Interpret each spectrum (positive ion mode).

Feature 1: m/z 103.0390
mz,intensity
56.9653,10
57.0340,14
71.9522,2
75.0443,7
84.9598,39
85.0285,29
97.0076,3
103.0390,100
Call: C4H7O3+; most likely C4H6O3 as [M+H]+. No structure assigned. It comes off at 7 s.
Peak formulas, by exact mass: 57.0340 C3H5O+ loss of CH2O2; 75.0443 C3H7O2+ loss of CO; 85.0285 C4H5O2+ loss of H2O; 103.0390 C4H7O3+ (precursor)
Structure candidates for C4H6O3 [M+H]+, most likely first: Acetoacetic acid, CC(=O)CC(=O)O (0.07); O=C1CC(O)CO1 (0.06); 3,4-dihydroxybut-3-en-2-one, CC(=O)C(O)=CO (0.05); none of these (0.82)

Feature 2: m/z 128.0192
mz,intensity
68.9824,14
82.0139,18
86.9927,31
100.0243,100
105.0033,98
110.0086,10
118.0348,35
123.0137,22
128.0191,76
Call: Reads as magnesium adduct ion (MgC3H6NO3+). It comes off at 14 s.

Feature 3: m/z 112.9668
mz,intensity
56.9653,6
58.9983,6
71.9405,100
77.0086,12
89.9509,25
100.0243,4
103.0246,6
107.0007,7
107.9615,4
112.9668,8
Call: Reads as inorganic or metal-containing ion. It comes off at 15 s.

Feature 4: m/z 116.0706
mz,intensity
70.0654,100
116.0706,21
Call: [M+H]+ of C5H9NO2, probably Proline, O=C(O)C1CCCN1. Likely class: Carboxylic acids and derivatives. It comes off at 15 s.
Peak formulas, by exact mass: 70.0654 C4H8N+ pyrrolinium (proline/pyrrolidine immonium); 116.0706 C5H10NO2+ (precursor)
Structure candidates for C5H9NO2 [M+H]+, most likely first: Proline, O=C(O)C1CCCN1 (0.89); none of these (0.11)

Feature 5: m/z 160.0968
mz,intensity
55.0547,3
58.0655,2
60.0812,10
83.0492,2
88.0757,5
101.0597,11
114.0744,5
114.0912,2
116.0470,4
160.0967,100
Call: [M+H]+ of C7H13NO3; best candidate, uncertain: C2:0 N-Acyl 5-aminovaleric acid, CC(=O)NCCCCC(=O)O. Likely class: Fatty Acyls. It comes off at 17 s.
Peak formulas, by exact mass: 55.0547 C4H7+; 58.0655 C3H8N+; 60.0812 C3H10N+; 83.0492 C5H7O+ loss of C2H7NO2; 88.0757 C4H10NO+ loss of C3H4O2; 101.0597 C5H9O2+ loss of C2H5NO; 114.0912 C6H12NO+ loss of CH2O2; 160.0967 C7H14NO3+ (precursor)
Structure candidates for C7H13NO3 [M+H]+, most likely first: C2:0 N-Acyl 5-aminovaleric acid, CC(=O)NCCCCC(=O)O (0.53); none of these (0.47)

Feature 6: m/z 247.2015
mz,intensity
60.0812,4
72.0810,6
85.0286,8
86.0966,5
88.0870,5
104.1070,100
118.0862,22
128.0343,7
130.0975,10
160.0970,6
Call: Best ion formula, uncertain: C12H27N2O3+. It comes off at 18 s.
Peak formulas, by exact mass: 60.0812 C3H10N+; 72.0810 C4H10N+; 85.0286 C4H5O2+; 86.0966 C5H12N+; 104.1070 C5H14NO+; 118.0862 C5H12NO2+; 160.0970 C7H14NO3+ loss of C5H13N

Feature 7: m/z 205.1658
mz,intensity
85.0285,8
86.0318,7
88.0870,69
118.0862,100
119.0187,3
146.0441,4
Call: Best ion formula, uncertain: C8H21N4O2+. This ion alone may not settle the call. It comes off at 20 s.
Peak formulas, by exact mass: 85.0285 C4H5O2+; 88.0870 C3H10N3+; 118.0862 C5H12NO2+ loss of C3H9N3

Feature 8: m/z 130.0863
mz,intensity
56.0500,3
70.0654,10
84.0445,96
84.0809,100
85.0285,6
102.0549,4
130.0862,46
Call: [M+H]+ of C6H11NO2; best candidate, uncertain: Pipecolic acid, O=C(O)C1CCCCN1. Likely class: Carboxylic acids and derivatives. It comes off at 27 s.
Peak formulas, by exact mass: 70.0654 C4H8N+ loss of C2H4O2; 84.0445 C4H6NO+ loss of C2H6O; 84.0809 C5H10N+ loss of CH2O2; 85.0285 C4H5O2+ loss of C2H7N; 130.0862 C6H12NO2+ (precursor)
Structure candidates for C6H11NO2 [M+H]+, most likely first: Pipecolic acid, O=C(O)C1CCCCN1 (0.70); none of these (0.30)

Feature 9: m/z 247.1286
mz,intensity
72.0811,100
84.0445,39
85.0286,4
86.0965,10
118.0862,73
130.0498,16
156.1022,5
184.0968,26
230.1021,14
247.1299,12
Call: [M+H]+ of C10H18N2O5; best candidate, uncertain: gamma-glutamylvaline, CC(C)C(NC(=O)CCC(N)C(=O)O)C(=O)O. Likely class: Carboxylic acids and derivatives. It comes off at 29 s.
Peak formulas, by exact mass: 72.0811 C4H10N+; 84.0445 C4H6NO+; 85.0286 C4H5O2+; 86.0965 C5H12N+; 118.0862 C5H12NO2+; 130.0498 C5H8NO3+; 156.1022 C8H14NO2+ loss of C2H5NO3; 184.0968 C9H14NO3+ loss of CH5NO2; 230.1021 C10H16NO5+ loss of NH3; 247.1299 C10H19N2O5+ (precursor)
Structure candidates for C10H18N2O5 [M+H]+, most likely first: gamma-glutamylvaline, CC(C)C(NC(=O)CCC(N)C(=O)O)C(=O)O (0.70); 2-amino-5-[[(1S)-1-carboxybutyl]amino]-5-oxopentanoic acid, CCCC(NC(=O)CCC(N)C(=O)O)C(=O)O (0.04); none of these (0.26)

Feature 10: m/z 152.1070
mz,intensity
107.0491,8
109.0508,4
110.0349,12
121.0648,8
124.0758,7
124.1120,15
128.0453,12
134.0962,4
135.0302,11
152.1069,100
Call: Best ion formula, uncertain: C9H14NO+. A better scan would help confirm this. It comes off at 30 s.

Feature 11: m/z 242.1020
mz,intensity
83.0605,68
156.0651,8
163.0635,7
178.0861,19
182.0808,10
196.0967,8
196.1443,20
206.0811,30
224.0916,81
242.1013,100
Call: Best ion formula, uncertain: C11H16NO5+. It comes off at 32 s.
Peak formulas, by exact mass: 156.0651 C7H10NO3+ loss of C4H6O2; 178.0861 C10H12NO2+ loss of CH2O2 + H2O; 182.0808 C9H12NO3+ loss of C2H4O2; 196.0967 C10H14NO3+ loss of CH2O2; 206.0811 C11H12NO3+ loss of 2 H2O; 224.0916 C11H14NO4+ loss of H2O; 242.1013 C11H16NO5+ (precursor)

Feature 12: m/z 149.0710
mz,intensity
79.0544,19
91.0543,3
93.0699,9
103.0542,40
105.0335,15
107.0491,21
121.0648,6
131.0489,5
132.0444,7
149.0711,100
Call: Composition C8H9N2O+; not identified further. It comes off at 33 s.
Peak formulas, by exact mass: 79.0544 C6H7+ loss of C2H2N2O; 91.0543 C7H7+ loss of CH2N2O; 93.0699 C7H9+ loss of CN2O; 105.0335 C7H5O+ loss of CH4N2; 107.0491 C7H7O+ loss of CH2N2; 132.0444 C8H6NO+ loss of NH3; 149.0711 C8H9N2O+ (precursor)

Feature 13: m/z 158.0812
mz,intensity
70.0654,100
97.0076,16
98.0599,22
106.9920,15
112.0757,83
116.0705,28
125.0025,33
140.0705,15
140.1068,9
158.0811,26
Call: [M+H]+ of C7H11NO3, probably N-acetylproline, CC(=O)N1CCCC1C(=O)O. Likely class: Carboxylic acids and derivatives. It comes off at 35 s.
Peak formulas, by exact mass: 70.0654 C4H8N+ pyrrolinium (proline/pyrrolidine immonium); 98.0599 C5H8NO+ loss of C2H4O2; 112.0757 C6H10NO+ loss of CH2O2; 116.0705 C5H10NO2+ loss of C2H2O; 140.0705 C7H10NO2+ loss of H2O; 158.0811 C7H12NO3+ (precursor)
Structure candidates for C7H11NO3 [M+H]+, most likely first: N-acetylproline, CC(=O)N1CCCC1C(=O)O (0.77); 2-acetamidopent-4-enoic acid, C=CCC(NC(C)=O)C(=O)O (0.03); none of these (0.20)

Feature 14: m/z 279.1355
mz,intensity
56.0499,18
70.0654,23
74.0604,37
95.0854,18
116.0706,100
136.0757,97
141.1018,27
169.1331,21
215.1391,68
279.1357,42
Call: Fragments with one fitting formula: 169.1331 C9H17N2O+, 141.1018 C7H13N2O+, 136.0757 C8H10NO+, 116.0706 C5H10NO2+, 95.0854 C7H11+, 74.0604 C3H8NO+, 70.0654 C4H8N+, 56.0499 C3H6N+. Formula: undetermined. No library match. It comes off at 37 s.

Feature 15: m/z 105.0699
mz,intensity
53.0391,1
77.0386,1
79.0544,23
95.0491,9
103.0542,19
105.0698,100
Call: Composition C8H9+; not identified further. It comes off at 40 s.

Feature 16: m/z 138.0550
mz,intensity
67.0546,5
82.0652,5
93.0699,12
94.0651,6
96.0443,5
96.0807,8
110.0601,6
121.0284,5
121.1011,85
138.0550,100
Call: Composition C7H8NO2+; not identified further. It comes off at 41 s.

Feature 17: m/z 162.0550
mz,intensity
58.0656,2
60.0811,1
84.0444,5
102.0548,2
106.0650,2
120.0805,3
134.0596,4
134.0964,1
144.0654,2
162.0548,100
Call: C9H8NO2+; most likely C9H7NO2 as [M+H]+. No structure assigned. It comes off at 42 s.

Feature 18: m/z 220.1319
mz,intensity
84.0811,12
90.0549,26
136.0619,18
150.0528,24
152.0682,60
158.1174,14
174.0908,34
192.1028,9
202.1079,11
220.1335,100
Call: Losses from the precursor: C2H6O to 174.0908, C5H8 to 152.0682. Fragments with one fitting formula: 158.1174 C8H16NO2+, 136.0619 C5H6N5+, 90.0549 C3H8NO2+, 84.0811 C5H10N+. Formula: undetermined. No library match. It comes off at 42 s.

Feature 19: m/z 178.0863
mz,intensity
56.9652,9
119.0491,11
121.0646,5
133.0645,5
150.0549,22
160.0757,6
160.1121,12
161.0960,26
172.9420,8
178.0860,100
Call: C10H12NO2+; most likely C10H11NO2 as [M+H]+. No structure assigned. It comes off at 42 s.
Peak formulas, by exact mass: 119.0491 C8H7O+ loss of C2H5NO; 121.0646 C8H9O+ loss of C2H3NO; 133.0645 C9H9O+ loss of CH3NO; 150.0549 C8H8NO2+ loss of C2H4; 160.0757 C10H10NO+ loss of H2O; 178.0860 C10H12NO2+ (precursor)

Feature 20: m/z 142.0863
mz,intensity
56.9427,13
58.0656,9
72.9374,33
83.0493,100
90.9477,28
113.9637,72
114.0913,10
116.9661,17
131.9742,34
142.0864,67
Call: Composition C7H12NO2+; not identified further. It comes off at 43 s.

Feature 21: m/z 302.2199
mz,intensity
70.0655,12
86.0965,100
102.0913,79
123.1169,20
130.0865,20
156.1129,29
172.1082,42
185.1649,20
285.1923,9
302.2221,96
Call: Fragments with one fitting formula: 172.1082 C7H14N3O2+, 156.1129 C7H14N3O+, 123.1169 C9H15+, 102.0913 C5H12NO+, 86.0965 C5H12N+, 70.0655 C4H8N+. Formula: undetermined. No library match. It comes off at 44 s.

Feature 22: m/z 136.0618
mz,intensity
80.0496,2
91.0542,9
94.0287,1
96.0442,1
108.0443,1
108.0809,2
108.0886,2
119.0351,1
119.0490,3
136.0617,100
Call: Best ion formula, uncertain: C5H6N5+. It comes off at 45 s.

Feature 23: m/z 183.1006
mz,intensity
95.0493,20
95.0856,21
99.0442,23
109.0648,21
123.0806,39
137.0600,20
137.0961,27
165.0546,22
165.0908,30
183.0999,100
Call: Losses from the precursor: H2O to 165.0908, CH2O2 to 137.0961, C2H4O2 to 123.0806. Fragments with one fitting formula: 137.0961 C9H13O+, 137.0600 C8H9O2+, 123.0806 C8H11O+, 109.0648 C7H9O+, 99.0442 C5H7O2+, 95.0856 C7H11+, 95.0493 C6H7O+. Formula: undetermined. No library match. It comes off at 47 s.

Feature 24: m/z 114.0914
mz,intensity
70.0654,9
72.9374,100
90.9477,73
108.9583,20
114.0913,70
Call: Best ion formula, uncertain: C6H12NO+. Much of the strong signal is not assigned to this ion. It comes off at 48 s.

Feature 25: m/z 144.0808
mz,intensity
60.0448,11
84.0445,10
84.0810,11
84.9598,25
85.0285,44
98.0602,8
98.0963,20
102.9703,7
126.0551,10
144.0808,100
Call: Best ion formula, uncertain: C10H10N+. A better scan would help confirm this. It comes off at 50 s.

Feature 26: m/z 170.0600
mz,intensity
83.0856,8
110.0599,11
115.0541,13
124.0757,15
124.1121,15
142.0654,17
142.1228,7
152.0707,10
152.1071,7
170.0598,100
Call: Best ion formula, uncertain: C11H8NO+. Possibly formed in the source. It comes off at 53 s.

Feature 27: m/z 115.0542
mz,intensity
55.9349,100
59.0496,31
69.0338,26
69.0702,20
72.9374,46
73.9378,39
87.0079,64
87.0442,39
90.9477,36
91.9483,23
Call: Reads as inorganic or metal-containing ion. A better scan would help confirm this. It comes off at 54 s.

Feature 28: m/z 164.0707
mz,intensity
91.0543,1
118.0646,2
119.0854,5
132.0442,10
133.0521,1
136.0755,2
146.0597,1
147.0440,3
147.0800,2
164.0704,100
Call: C9H10NO2+; most likely C9H9NO2 as [M+H]+. No structure assigned. It comes off at 61 s.
Peak formulas, by exact mass: 91.0543 C7H7+ loss of C2H3NO2; 118.0646 C8H8N+ loss of CH2O2; 132.0442 C8H6NO+ loss of CH4O; 133.0521 C8H7NO+•; 136.0755 C8H10NO+ loss of CO; 146.0597 C9H8NO+ loss of H2O; 147.0440 C9H7O2+ loss of NH3; 164.0704 C9H10NO2+ (precursor)

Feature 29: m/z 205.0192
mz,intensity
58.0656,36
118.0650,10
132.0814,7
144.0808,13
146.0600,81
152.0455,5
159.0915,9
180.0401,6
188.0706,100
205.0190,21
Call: Formula: undetermined. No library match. It comes off at 63 s.

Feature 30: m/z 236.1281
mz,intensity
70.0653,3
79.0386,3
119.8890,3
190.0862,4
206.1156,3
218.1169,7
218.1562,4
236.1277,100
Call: C13H18NO3+; most likely C13H17NO3 as [M+H]+. No structure assigned. It comes off at 64 s.
Peak formulas, by exact mass: 70.0653 C4H8N+; 79.0386 C2H7O3+; 190.0862 C11H12NO2+ loss of C2H6O; 218.1169 C13H16NO2+ loss of H2O; 236.1277 C13H18NO3+ (precursor)
Structure candidates for C13H17NO3 [M+H]+, most likely first: Virosine B, O=C1C=C2CC3C(O)CC2(O1)C1CCCCN31 (0.11); 10-Hydroxydarlingine, Cc1oc2c(c(=O)c1C)C1CCC(C2O)N1C (0.05); OCC1C(C=Cc2ccoc2)ON2CCCC12 (0.04); none of these (0.80)

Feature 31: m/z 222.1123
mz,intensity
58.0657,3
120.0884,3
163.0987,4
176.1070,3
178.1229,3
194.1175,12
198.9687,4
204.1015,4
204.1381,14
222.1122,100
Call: Composition C12H16NO3+; not identified further. It comes off at 64 s.
Peak formulas, by exact mass: 58.0657 C3H8N+; 163.0987 C10H13NO+•; 176.1070 C11H14NO+ loss of CH2O2; 178.1229 C11H16NO+ loss of CO2; 194.1175 C11H16NO2+ loss of CO; 204.1015 C12H14NO2+ loss of H2O; 222.1122 C12H16NO3+ (precursor)
Structure candidates for C12H15NO3 [M+H]+, most likely first: 1,3,3-trimethyl-2-oxo-3a,4-dihydroindole-5-carboxylic acid, CN1C(=O)C(C)(C)C2CC(C(=O)O)=CC=C21 (0.09); CC12CN3CC(C)(C1=O)C(=O)C(C)(C3)C2=O (0.04); none of these (0.87)

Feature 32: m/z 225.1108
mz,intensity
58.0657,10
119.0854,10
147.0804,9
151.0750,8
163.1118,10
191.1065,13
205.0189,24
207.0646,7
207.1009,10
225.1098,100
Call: Losses from the precursor: H2O to 207.1009. Fragments with one fitting formula: 163.1118 C11H15O+, 119.0854 C9H11+. Formula: undetermined. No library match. It comes off at 65 s.

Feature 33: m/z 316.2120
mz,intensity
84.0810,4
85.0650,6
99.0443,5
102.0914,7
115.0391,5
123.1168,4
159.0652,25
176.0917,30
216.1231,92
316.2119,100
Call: [M+H]+ of C16H29NO5; best candidate, uncertain: COC(=O)CCC(=O)OCCN1C(C)(C)CC(O)CC1(C)C. It comes off at 66 s.
Peak formulas, by exact mass: 84.0810 C5H10N+; 85.0650 C5H9O+; 99.0443 C5H7O2+; 102.0914 C5H12NO+; 115.0391 C5H7O3+; 159.0652 C7H11O4+; 176.0917 C7H14NO4+; 216.1231 C10H18NO4+; 316.2119 C16H30NO5+ (precursor)
Structure candidates for C16H29NO5 [M+H]+, most likely first: COC(=O)CCC(=O)OCCN1C(C)(C)CC(O)CC1(C)C (0.65); C=C(CC(=O)OC)OOCCN1C(C)(C)CC(O)CC1(C)C (0.06); COC(=O)CCC(=O)OCCN1C(C)(C)CCC(O)C1(C)C (0.03); none of these (0.26)

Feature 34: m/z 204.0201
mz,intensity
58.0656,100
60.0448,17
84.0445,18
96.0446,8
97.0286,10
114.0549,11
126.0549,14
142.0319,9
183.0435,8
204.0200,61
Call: Fragments with one fitting formula: 126.0549 C6H8NO2+. Formula: undetermined. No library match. It comes off at 69 s.

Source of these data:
Source given for the study: environmental samples
Mass spectrometer: Q Exactive
Study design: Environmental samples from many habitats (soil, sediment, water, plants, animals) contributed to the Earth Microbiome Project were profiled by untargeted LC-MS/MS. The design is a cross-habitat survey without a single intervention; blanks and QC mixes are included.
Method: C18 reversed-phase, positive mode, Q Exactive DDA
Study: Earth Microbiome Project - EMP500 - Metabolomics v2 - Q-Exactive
